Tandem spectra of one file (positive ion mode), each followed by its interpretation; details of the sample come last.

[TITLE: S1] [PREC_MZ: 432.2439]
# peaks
[109.103, 10] C8H13+,
[121.104, 13],
[155.110, 10],
[193.121, 13],
[232.108, 12],
[293.207, 12],
[294.216, 20],
[311.224, 13] C18H31O4+ (loss of C3H4N3NaO),
[333.210, 14],
[335.228, 20] C17H32N2NaO3+ (loss of C4H3NO2),
[412.231, 17],
[413.232, 11],
[414.234, 12] C21H33N3NaO4+ (loss of H2O),
[416.237, 17],
[430.226, 26],
[430.277, 15],
[430.320, 31],
[432.245, 100] precursor
Assignment: Likely formula C21H35N3O5 ([M+Na]+, ion C21H35N3NaO5+). Class: Carboxylic acids and derivatives. This ion alone may not settle the call. (p = 0.86). RT 4.2 min.

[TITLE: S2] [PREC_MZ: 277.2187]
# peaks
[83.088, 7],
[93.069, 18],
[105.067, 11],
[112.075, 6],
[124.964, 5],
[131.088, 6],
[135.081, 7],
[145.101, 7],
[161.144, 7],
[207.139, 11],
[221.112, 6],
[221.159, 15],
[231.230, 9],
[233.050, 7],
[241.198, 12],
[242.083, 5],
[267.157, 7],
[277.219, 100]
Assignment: Ion formula probably C18H29O2+. A better scan would help confirm this. RT 4.2 min.

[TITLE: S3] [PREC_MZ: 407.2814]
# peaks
[145.101, 11] C11H13+,
[157.102, 7] C12H13+,
[159.117, 12] C12H15+,
[185.135, 7],
[211.150, 11] C16H19+ (loss of C8H20O5),
[261.187, 7] C17H25O2+ (loss of C7H14O3),
[293.217, 7],
[335.237, 14] C24H31O+ (loss of H8O4),
[353.250, 70] C24H33O2+ (loss of 3 H2O),
[354.251, 18],
[369.244, 10],
[371.260, 100] C24H35O3+ (loss of 2 H2O),
[372.262, 19],
[387.254, 8],
[389.272, 23] C24H37O4+ (loss of H2O),
[390.276, 7],
[405.265, 10],
[407.281, 23] precursor
Assignment: Tentatively 3-Dehydrocholic acid, CC(CCC(=O)O)C1CCC2C3C(O)CC4CC(=O)CCC4(C)C3CC(O)C12C or a related isomer (C24H38O5, [M+H]+). Class: Steroids and steroid derivatives. (p = 0.52). RT 4.2 min.
Chance of each structure for C24H38O5 [M+H]+: 24% 3-Dehydrocholic acid, CC(CCC(=O)O)C1CCC2C3C(O)CC4CC(=O)CCC4(C)C3CC(O)C12C; 76% something else

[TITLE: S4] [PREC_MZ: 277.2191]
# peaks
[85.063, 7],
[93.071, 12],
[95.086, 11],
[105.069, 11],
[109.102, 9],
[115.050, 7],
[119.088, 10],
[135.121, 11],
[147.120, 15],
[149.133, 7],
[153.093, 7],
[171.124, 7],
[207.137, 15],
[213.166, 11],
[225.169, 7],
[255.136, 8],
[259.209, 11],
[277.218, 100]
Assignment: Ion formula probably C18H29O2+. A better scan would help confirm this. RT 4.2 min.

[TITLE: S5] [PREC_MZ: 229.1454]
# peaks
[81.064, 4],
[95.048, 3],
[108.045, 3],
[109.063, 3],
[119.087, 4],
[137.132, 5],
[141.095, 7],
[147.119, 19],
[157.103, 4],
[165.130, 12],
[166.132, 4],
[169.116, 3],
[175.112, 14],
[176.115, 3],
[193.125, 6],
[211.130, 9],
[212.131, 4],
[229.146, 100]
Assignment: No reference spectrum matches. No confident formula. Mass differences fit 2 H2O to 193.125, CH2O2 + H2O to 165.130. RT 4.3 min.

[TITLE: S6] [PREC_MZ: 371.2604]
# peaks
[99.044, 8] C5H7O2+,
[131.087, 9] C10H11+,
[135.116, 10] C10H15+,
[146.104, 6],
[157.102, 11] C12H13+,
[185.134, 9] C14H17+ (loss of C10H18O3),
[197.135, 8],
[211.150, 7] C16H19+ (loss of C8H16O3),
[213.167, 8],
[223.141, 9],
[229.157, 9] C16H21O+ (loss of C8H14O2),
[241.160, 7] C17H21O+ (loss of C7H14O2),
[351.225, 7],
[353.249, 70] C24H33O2+ (loss of H2O),
[354.253, 17],
[355.258, 8],
[369.241, 18],
[371.260, 100] precursor
Assignment: Ion formula probably C24H35O3+. Possibly formed in the source. (p = 0.80). RT 4.3 min.

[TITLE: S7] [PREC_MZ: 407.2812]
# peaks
[121.102, 8] C9H13+,
[155.090, 8],
[196.136, 11],
[197.134, 8] C15H17+,
[293.192, 8] C21H25O+ (loss of C3H14O4),
[295.205, 8] C21H27O+ (loss of C3H12O4),
[335.239, 9] C24H31O+ (loss of H8O4),
[351.232, 14],
[353.250, 55] C24H33O2+ (loss of 3 H2O),
[354.255, 10],
[369.244, 28],
[370.248, 12],
[371.261, 100] C24H35O3+ (loss of 2 H2O),
[372.262, 17],
[387.254, 21],
[389.237, 8],
[389.273, 41],
[405.261, 21]
Assignment: Tentatively 3-Dehydrocholic acid, CC(CCC(=O)O)C1CCC2C3C(O)CC4CC(=O)CCC4(C)C3CC(O)C12C or a related isomer (C24H38O5, [M+H]+). Class: Steroids and steroid derivatives. (p = 0.52). RT 4.3 min.
Chance of each structure for C24H38O5 [M+H]+: 24% 3-Dehydrocholic acid, CC(CCC(=O)O)C1CCC2C3C(O)CC4CC(=O)CCC4(C)C3CC(O)C12C; 76% something else

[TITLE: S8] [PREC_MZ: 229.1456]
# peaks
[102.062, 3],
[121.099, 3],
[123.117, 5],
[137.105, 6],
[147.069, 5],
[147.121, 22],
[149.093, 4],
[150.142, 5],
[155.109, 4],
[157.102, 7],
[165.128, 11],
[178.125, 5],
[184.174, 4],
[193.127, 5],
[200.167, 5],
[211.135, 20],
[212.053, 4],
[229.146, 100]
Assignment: The ion is C12H21O4+. A better scan would help confirm this. RT 4.3 min.

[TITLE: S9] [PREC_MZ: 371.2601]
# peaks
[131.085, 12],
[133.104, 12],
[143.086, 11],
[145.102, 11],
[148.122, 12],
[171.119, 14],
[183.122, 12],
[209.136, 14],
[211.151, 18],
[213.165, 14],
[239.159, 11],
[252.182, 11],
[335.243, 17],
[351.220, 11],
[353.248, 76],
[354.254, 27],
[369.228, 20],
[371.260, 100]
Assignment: Ion formula probably C24H35O3+. Possibly formed in the source. RT 4.3 min.

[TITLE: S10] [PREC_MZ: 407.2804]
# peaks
[159.119, 11],
[168.138, 8],
[196.137, 24],
[211.151, 16],
[277.216, 8] C18H29O2+ (loss of C6H10O3),
[295.202, 25] C21H27O+ (loss of C3H12O4),
[335.238, 9] C24H31O+ (loss of H8O4),
[351.233, 17],
[353.249, 73] C24H33O2+ (loss of 3 H2O),
[354.255, 13],
[369.241, 16],
[370.253, 10],
[371.259, 100] C24H35O3+ (loss of 2 H2O),
[372.265, 21],
[387.254, 20],
[389.271, 36] C24H37O4+ (loss of H2O),
[405.262, 16],
[407.278, 24] precursor
Assignment: Tentatively 3-Dehydrocholic acid, CC(CCC(=O)O)C1CCC2C3C(O)CC4CC(=O)CCC4(C)C3CC(O)C12C or a related isomer (C24H38O5, [M+H]+). (p = 0.51). RT 4.3 min.
Chance of each structure for C24H38O5 [M+H]+: 24% 3-Dehydrocholic acid, CC(CCC(=O)O)C1CCC2C3C(O)CC4CC(=O)CCC4(C)C3CC(O)C12C; 76% something else

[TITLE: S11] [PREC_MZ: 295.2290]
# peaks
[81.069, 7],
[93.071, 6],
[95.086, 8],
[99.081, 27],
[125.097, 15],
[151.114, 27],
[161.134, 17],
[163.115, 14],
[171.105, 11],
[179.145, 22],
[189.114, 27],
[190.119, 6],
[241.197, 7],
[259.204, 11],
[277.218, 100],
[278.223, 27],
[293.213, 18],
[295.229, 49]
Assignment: Ion formula probably C18H31O3+. A better scan would help confirm this. RT 4.3 min.

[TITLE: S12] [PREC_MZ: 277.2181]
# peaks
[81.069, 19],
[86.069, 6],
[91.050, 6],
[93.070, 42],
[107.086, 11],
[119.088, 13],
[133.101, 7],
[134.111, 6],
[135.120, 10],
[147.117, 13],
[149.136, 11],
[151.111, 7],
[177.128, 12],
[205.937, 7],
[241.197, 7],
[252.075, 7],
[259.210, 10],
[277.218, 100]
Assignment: Ion formula probably C18H29O2+. RT 4.3 min.

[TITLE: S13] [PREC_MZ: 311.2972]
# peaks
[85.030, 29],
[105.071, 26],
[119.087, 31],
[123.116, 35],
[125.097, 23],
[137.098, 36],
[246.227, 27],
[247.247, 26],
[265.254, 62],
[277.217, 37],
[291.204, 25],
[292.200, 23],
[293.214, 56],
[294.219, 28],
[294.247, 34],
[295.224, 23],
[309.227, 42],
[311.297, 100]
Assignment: Ion formula probably C20H39O2+. A better scan would help confirm this. Much of the strong signal is not assigned to this ion. RT 4.3 min.

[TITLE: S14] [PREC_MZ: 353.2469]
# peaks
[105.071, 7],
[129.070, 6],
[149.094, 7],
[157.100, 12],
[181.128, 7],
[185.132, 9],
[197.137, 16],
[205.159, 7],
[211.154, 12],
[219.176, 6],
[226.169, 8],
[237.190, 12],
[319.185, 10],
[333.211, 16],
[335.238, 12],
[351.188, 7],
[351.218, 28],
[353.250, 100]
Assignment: Ion formula probably C24H33O2+. A better scan would help confirm this. RT 4.3 min.

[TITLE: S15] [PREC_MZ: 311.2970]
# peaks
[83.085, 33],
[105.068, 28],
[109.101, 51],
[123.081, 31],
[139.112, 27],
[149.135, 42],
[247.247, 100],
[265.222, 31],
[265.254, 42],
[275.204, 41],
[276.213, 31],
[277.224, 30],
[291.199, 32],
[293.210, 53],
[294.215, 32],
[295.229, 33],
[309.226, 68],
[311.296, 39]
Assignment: Ion formula probably C20H39O2+. A better scan would help confirm this. Much of the strong signal is not assigned to this ion. RT 4.3 min.

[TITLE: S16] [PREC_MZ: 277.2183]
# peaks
[79.052, 4] C6H7+ (loss of C12H22O2),
[93.069, 14] C7H9+ (loss of C11H20O2),
[117.072, 3],
[119.089, 3],
[121.102, 6] C9H13+ (loss of C9H16O2),
[135.118, 10] C10H15+ (loss of C8H14O2),
[145.104, 3],
[147.118, 3] C11H15+ (loss of C7H14O2),
[149.132, 9] C11H17+ (loss of C7H12O2),
[163.112, 4] C11H15O+ (loss of C7H14O),
[163.151, 4],
[175.156, 6],
[179.144, 3] C12H19O+ (loss of C6H10O),
[193.118, 3],
[241.091, 4],
[241.199, 4],
[259.207, 7] C18H27O+ (loss of H2O),
[277.219, 100] precursor
Assignment: Ion formula probably C18H29O2+. (p = 0.86). RT 4.3 min.

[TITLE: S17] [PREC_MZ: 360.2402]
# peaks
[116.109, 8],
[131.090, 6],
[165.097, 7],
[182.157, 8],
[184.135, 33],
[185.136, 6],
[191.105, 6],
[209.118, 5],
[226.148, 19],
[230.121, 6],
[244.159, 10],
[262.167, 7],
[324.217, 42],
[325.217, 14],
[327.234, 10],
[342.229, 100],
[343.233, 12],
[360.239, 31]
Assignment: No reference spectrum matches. No confident formula. Mass differences fit H2O to 342.229, 2 H2O to 324.217. Low-mass fragments fit 116.109 C6H14NO+. RT 4.3 min.

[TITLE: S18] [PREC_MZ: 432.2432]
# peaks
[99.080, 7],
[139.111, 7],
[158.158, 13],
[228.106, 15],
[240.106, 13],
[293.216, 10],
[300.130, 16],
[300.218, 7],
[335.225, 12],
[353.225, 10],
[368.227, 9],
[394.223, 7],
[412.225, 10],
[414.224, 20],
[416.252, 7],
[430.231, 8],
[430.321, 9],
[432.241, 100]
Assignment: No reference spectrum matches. No confident formula. Mass differences fit CH2O2 + H2O to 368.227. RT 4.3 min.

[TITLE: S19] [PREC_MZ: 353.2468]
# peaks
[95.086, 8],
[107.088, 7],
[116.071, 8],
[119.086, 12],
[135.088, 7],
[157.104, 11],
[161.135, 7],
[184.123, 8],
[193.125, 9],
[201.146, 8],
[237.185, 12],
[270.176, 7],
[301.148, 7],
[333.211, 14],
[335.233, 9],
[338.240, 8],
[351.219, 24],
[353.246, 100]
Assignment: Ion formula probably C24H33O2+. A better scan would help confirm this. RT 4.3 min.

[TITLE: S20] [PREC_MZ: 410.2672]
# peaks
[116.072, 19] C5H10NO2+,
[168.140, 43] C10H18NO+,
[173.120, 6],
[190.146, 7],
[196.135, 100],
[197.138, 15],
[267.210, 17] C20H27+ (loss of CH9N3O5),
[277.217, 6] C18H29O2+ (loss of C3H7N3O3),
[293.212, 4] C18H29O3+ (loss of C3H7N3O2),
[295.204, 85],
[296.211, 14] C19H26N3+ (loss of C2H10O5),
[354.254, 7],
[372.264, 9],
[390.275, 12],
[408.279, 6],
[410.265, 23] precursor
Assignment: Likely formula C21H35N3O5 ([M+H]+, ion C21H36N3O5+). (p = 0.97). RT 4.3 min.

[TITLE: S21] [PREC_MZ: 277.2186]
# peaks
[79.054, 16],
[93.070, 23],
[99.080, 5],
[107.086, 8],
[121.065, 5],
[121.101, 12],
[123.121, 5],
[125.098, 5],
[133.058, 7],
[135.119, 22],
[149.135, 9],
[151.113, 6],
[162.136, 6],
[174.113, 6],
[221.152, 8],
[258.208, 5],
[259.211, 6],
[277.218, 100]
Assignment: Ion formula probably C18H29O2+. RT 4.4 min.

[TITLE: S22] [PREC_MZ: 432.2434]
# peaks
[95.085, 6] C7H11+,
[120.065, 6] C4H10NO3+,
[146.027, 7],
[204.107, 6],
[228.106, 6],
[286.108, 6] C14H17NNaO4+ (loss of C7H18N2O),
[293.216, 11],
[300.131, 8] C14H19N3NaO3+ (loss of C7H16O2),
[300.216, 11],
[304.123, 7] C13H19N3NaO4+ (loss of C8H16O),
[333.213, 8] C17H30N2NaO3+ (loss of C4H5NO2),
[335.225, 8],
[353.233, 6],
[412.218, 6],
[414.231, 16],
[430.219, 10],
[430.318, 19],
[432.244, 100] precursor
Assignment: Likely formula C21H35N3O5 ([M+Na]+, ion C21H35N3NaO5+). This ion alone may not settle the call. (p = 0.90). RT 4.4 min.

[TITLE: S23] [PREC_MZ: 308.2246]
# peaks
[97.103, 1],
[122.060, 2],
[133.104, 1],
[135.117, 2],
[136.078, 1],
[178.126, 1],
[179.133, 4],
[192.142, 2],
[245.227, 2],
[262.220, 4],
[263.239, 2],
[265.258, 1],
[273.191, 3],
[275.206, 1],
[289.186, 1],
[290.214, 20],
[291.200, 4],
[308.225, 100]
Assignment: The ion is C18H30NO3+. A better scan would help confirm this. RT 4.4 min.

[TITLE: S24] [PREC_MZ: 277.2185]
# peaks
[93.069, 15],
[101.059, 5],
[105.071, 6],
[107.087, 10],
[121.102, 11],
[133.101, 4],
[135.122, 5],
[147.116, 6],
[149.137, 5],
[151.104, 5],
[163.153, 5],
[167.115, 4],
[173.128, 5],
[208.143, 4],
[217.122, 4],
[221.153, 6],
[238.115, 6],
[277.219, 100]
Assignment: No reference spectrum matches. No confident formula. Low-mass fragments fit 133.101 C10H13+, 121.102 C9H13+, 107.087 C8H11+. RT 4.4 min.

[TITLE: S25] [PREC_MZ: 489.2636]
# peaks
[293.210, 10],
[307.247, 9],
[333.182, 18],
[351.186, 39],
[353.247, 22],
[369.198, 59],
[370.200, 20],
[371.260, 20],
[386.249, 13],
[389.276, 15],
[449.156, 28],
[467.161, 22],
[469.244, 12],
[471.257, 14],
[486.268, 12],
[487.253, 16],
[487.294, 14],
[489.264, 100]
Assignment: Ion formula probably C29H38NaO5+. This ion alone may not settle the call. Much of the strong signal is not assigned to this ion. RT 4.4 min.

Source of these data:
Species: Mus musculus
MS platform: maXis
Preparation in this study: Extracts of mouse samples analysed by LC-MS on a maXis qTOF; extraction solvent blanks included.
Genotype: Cd8a knockout
Model: MUP-uPA
Title: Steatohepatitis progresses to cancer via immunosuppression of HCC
